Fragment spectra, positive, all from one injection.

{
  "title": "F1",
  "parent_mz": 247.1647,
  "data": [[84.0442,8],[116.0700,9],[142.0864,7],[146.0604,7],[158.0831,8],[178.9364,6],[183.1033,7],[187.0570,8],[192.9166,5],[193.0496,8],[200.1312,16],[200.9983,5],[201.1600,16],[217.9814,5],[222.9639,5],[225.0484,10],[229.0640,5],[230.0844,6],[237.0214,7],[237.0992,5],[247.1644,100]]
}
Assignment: Best ion formula, uncertain: C11H23N2O4+. A better scan would help confirm this. Observed at 47 s.

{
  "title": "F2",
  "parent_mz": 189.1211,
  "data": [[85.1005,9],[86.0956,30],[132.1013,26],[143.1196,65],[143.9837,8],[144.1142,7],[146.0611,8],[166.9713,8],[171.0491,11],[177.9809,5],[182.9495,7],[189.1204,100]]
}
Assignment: Low-mass fragments fit 86.0956 C5H12N+, 85.1005 C6H13+. Observed at 60 s.

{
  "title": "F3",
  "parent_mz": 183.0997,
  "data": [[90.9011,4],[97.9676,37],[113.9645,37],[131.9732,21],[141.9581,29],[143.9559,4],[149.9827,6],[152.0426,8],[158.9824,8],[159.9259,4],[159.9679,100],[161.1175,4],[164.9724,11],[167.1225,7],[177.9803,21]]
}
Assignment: Likely inorganic or metal-containing ion. (p = 0.80). Observed at 93 s.

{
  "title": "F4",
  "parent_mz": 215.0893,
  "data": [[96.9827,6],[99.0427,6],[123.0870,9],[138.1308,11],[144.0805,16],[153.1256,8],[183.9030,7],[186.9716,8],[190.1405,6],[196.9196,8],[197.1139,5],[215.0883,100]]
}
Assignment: Best ion formula, uncertain: C8H16NaO5+. A better scan would help confirm this. Observed at 132 s.

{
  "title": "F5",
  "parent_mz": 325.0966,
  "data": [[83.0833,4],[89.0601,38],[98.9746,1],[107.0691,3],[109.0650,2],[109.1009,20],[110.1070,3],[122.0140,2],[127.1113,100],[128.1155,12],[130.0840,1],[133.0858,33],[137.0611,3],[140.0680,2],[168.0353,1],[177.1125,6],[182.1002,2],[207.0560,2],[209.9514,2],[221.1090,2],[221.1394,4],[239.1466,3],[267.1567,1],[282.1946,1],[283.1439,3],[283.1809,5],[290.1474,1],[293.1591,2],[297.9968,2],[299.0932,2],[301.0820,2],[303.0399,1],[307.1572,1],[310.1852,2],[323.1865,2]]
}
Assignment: Ranked ion formulas (unconfirmed): C13H17N4O4S+, score 0.24. Low-mass fragments fit 109.1009 C8H13+, 89.0601 C4H9O2+. Observed at 143 s.

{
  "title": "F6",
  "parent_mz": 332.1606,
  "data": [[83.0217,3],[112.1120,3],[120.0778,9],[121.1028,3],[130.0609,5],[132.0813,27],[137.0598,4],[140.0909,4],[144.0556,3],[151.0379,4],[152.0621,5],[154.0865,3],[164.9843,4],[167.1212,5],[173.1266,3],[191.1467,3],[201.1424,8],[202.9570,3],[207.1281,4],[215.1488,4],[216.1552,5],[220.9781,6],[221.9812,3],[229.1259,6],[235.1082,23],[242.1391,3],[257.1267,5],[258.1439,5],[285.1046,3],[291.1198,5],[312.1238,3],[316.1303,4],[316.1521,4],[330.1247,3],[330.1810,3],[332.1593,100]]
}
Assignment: Ranked ion formulas (unconfirmed): C17H22N3O4+, score 0.47. Neutral losses: C2H5NO2 to 257.1267. Low-mass fragments fit 154.0865 C8H12NO2+, 132.0813 C9H10N+, 112.1120 C7H14N+. Observed at 150 s.

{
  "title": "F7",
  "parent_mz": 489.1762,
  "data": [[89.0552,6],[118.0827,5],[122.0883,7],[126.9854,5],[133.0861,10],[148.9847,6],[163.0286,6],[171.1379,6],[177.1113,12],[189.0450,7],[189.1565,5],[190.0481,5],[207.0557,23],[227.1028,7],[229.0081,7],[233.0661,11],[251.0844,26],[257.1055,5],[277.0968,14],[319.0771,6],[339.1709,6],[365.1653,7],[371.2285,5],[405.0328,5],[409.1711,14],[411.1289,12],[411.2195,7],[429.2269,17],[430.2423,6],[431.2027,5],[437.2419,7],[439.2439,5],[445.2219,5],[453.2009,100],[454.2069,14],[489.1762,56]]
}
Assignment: Neutral losses: HCl to 453.2009, C6H6 to 411.1289. Low-mass fragments fit 133.0861 C6H13O3+. Observed at 161 s.

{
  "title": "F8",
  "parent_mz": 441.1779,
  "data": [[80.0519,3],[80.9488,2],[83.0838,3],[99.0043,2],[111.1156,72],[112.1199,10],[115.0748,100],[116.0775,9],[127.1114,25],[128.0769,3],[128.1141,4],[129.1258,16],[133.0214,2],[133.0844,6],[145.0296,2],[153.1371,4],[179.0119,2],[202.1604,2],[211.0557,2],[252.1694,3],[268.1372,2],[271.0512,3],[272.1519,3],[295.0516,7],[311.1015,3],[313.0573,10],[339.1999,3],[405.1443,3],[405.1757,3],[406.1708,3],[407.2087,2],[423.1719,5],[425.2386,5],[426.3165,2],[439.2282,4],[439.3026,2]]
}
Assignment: Low-mass fragments fit 111.1156 C8H15+. Observed at 208 s.

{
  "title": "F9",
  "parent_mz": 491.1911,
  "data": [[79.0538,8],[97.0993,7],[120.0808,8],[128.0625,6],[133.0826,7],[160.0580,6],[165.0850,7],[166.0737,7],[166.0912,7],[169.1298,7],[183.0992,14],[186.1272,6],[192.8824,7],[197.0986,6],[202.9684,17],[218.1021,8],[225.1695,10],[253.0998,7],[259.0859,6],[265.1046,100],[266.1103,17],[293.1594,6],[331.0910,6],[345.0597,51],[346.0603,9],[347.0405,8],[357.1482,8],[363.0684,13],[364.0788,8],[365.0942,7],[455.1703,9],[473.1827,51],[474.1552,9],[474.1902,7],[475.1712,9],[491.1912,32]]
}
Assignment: Low-mass fragments fit 120.0808 C8H10N+, 79.0538 C6H7+. Observed at 221 s.

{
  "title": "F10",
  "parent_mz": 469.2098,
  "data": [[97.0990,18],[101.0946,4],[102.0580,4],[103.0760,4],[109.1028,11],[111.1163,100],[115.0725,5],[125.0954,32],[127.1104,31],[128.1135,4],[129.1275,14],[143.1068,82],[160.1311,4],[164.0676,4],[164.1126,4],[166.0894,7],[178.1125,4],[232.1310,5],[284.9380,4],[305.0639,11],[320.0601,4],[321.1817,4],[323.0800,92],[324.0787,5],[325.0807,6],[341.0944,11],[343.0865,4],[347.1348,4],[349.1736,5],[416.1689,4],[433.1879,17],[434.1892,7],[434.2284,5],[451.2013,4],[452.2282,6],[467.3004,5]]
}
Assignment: Neutral losses: 2 H2O to 433.1879. Low-mass fragments fit 143.1068 C8H15O2+, 129.1275 C8H17O+, 111.1163 C8H15+. Observed at 222 s.

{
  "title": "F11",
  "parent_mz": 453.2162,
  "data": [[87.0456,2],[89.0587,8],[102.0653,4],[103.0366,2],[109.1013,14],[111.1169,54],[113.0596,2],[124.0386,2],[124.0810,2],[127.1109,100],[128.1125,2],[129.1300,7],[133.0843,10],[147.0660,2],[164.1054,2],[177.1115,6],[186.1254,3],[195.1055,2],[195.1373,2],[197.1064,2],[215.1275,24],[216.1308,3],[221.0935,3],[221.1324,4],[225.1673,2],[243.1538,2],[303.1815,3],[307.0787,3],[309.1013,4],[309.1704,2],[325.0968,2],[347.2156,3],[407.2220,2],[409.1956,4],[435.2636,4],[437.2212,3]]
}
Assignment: Low-mass fragments fit 111.1169 C8H15+, 109.1013 C8H13+, 89.0587 C4H9O2+. Observed at 227 s.

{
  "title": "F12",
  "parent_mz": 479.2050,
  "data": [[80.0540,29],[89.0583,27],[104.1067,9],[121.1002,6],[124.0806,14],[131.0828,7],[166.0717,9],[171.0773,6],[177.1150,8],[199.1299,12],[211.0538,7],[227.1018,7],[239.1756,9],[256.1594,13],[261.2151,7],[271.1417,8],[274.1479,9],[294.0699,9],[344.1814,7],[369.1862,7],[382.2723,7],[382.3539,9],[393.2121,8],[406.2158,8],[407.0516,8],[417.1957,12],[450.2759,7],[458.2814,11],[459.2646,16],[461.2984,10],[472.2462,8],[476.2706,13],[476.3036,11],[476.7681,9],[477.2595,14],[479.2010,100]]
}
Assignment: Best ion formula, uncertain: C26H32NaO7+. This ion alone may not settle the call. Observed at 243 s.

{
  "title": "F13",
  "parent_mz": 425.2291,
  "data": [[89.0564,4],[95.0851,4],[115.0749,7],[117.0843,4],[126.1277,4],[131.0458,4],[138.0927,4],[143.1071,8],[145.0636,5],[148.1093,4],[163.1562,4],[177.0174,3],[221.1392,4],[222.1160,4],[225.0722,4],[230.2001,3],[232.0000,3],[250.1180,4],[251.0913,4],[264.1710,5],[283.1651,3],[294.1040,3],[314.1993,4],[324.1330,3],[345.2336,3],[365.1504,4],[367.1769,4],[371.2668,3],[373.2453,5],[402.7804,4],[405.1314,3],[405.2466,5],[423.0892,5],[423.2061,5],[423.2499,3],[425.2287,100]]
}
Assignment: Best ion formula, uncertain: C26H33O5+. A better scan would help confirm this. Observed at 256 s.

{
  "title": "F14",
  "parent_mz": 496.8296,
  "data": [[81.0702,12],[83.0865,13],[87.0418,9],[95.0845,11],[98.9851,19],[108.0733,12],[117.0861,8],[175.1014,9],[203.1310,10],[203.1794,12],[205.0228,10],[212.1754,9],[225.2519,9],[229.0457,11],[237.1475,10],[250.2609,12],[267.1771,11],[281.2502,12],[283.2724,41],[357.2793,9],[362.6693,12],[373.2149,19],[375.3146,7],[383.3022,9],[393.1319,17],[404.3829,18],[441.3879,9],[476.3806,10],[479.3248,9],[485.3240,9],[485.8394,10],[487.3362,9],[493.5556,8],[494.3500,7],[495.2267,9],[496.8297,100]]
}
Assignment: Low-mass fragments fit 95.0845 C7H11+, 81.0702 C6H9+. Observed at 461 s.

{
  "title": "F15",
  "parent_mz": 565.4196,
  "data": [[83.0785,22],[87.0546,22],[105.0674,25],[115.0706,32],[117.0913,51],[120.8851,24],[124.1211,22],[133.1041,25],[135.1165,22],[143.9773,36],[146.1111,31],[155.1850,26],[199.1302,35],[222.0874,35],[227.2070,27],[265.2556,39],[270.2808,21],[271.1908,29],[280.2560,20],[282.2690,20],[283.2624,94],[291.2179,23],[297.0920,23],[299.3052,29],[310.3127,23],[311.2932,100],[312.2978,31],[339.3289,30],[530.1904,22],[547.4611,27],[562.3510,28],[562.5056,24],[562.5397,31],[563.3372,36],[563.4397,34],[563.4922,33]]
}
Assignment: Low-mass fragments fit 135.1165 C10H15+, 117.0913 C6H13O2+, 87.0546 C3H7N2O+. Observed at 512 s.

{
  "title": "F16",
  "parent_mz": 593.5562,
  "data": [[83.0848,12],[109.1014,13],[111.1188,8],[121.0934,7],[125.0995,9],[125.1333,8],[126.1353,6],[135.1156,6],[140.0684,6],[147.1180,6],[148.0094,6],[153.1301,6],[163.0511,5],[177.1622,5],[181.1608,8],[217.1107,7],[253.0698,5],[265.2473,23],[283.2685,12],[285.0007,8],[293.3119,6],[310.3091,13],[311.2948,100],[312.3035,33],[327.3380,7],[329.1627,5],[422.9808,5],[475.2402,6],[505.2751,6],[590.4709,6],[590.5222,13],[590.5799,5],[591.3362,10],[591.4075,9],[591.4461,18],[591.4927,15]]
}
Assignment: Low-mass fragments fit 109.1014 C8H13+, 83.0848 C6H11+. Observed at 587 s.

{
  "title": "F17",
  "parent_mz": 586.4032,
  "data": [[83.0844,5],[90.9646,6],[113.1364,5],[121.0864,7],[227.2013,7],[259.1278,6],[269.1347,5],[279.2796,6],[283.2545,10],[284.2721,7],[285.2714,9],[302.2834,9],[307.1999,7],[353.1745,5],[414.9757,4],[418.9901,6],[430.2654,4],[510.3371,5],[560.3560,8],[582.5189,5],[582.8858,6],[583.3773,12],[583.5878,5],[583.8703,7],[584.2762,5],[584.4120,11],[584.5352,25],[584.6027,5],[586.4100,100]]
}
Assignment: Low-mass fragments fit 121.0864 C5H13O3+, 83.0844 C6H11+. Observed at 600 s.

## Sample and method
Organism: Homo sapiens
MS platform: maXis
Preparation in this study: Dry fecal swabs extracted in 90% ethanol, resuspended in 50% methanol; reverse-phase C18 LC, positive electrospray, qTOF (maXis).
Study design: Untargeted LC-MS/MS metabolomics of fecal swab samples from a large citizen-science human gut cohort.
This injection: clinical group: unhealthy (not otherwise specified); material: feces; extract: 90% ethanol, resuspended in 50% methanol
Dataset: AmericanGut3K dataset
